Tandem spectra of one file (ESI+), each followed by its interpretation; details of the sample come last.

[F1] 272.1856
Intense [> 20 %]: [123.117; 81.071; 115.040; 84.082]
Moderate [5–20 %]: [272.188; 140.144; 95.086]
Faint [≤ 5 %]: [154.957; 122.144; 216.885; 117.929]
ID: [M+H]+ of C14H25NO4; a weak lead is COC(=O)CCC(=O)OC1CC(C)(C)NC(C)(C)C1 or something close to it. Estimated probability 0.51. tR 374 s.
Structure candidates for C14H25NO4 [M+H]+, most likely first: COC(=O)CCC(=O)OC1CC(C)(C)NC(C)(C)C1 (38%); CC1(C)CC(OC(=O)CCCC(=O)O)CC(C)(C)N1 (37%); none of these (25%)
Peaks: 81.071 = C6H9+; 84.082 = C5H10N+; 95.086 = C7H11+; 115.040 = C5H7O3+; 123.117 = C9H15+; 140.144 = C9H18N+; 272.188 = C14H26NO4+ (precursor)

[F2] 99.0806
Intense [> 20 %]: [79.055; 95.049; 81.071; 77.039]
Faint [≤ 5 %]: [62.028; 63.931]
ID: C6H11O+; most likely C6H10O as [M+H]+. No structure assigned. tR 383 s.

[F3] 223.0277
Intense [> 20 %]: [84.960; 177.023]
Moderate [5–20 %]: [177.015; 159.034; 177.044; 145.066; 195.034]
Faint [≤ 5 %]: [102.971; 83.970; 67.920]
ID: Likely calcium adduct ion: CaC9H11O4+. Estimated probability 0.74. tR 369 s.

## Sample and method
Acquired on: Thermo Fusion
Sample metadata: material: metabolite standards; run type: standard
Data set: THSTI Mass Spectral Library for Metabolomics
Tags: metabolomics, standards
